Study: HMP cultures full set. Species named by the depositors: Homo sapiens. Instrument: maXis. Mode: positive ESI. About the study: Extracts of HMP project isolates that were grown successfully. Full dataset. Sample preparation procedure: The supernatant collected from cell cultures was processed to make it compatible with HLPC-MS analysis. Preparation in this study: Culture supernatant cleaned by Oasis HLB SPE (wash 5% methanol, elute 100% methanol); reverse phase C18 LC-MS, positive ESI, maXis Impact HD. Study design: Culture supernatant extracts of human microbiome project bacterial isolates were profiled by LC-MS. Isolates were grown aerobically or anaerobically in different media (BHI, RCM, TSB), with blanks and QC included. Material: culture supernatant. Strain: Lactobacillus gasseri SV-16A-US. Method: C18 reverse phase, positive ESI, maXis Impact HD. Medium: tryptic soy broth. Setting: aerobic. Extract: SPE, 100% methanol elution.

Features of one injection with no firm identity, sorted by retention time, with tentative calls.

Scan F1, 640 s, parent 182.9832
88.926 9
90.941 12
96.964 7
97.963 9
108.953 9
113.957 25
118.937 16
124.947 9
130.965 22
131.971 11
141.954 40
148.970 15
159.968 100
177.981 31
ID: Reads as inorganic or metal-containing ion.

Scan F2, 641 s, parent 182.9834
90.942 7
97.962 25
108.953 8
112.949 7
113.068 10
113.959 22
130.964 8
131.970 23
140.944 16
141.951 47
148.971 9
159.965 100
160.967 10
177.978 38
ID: Reads as inorganic or metal-containing ion. A better scan would help confirm this.

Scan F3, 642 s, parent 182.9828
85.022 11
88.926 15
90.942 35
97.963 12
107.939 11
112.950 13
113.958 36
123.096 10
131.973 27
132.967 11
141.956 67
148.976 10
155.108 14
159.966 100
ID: Reads as inorganic or metal-containing ion.

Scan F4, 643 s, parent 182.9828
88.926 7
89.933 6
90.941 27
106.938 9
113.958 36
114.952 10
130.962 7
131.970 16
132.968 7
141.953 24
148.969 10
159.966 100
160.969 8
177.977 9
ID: Reads as inorganic or metal-containing ion.

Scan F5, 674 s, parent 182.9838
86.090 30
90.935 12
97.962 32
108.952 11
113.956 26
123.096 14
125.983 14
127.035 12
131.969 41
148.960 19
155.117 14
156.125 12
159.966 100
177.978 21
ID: Reads as inorganic or metal-containing ion. A better scan would help confirm this.

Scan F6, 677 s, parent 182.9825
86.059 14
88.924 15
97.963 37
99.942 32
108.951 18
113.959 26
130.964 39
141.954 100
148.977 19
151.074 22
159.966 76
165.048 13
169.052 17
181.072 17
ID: Reads as inorganic or metal-containing ion. A better scan would help confirm this.

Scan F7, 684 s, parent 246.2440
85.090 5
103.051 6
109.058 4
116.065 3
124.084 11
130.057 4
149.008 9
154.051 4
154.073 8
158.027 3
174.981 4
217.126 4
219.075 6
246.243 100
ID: Ion formula probably C14H32NO2+. A better scan would help confirm this.

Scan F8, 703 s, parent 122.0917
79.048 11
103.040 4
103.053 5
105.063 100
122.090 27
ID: Ion formula probably C3H12N3O2+. A better scan would help confirm this.

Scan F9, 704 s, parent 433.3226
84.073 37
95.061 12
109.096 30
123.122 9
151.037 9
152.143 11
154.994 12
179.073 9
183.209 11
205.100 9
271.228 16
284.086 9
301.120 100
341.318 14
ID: By mass alone: 152.143 C10H18N+, 95.061 C5H7N2+.

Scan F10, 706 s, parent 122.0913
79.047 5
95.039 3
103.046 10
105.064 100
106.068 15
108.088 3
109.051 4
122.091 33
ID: Ion formula probably C3H12N3O2+. A better scan would help confirm this.

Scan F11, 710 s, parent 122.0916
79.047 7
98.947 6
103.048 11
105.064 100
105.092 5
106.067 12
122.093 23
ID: Ion formula probably C3H12N3O2+. A better scan would help confirm this.

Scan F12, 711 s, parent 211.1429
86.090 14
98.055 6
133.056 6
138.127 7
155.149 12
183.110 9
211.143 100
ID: The ion is C11H19N2O2+. A better scan would help confirm this.

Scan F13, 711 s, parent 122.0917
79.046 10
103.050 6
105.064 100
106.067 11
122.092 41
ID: Ion formula probably C3H12N3O2+. A better scan would help confirm this.

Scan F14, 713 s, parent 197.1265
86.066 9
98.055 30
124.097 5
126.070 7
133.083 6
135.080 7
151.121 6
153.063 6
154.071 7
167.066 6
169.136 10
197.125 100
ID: Ion formula probably C8H18N2NaO2+. A better scan would help confirm this.

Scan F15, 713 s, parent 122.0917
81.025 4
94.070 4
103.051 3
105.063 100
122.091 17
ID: Ion formula probably C3H12N3O2+. A better scan would help confirm this.
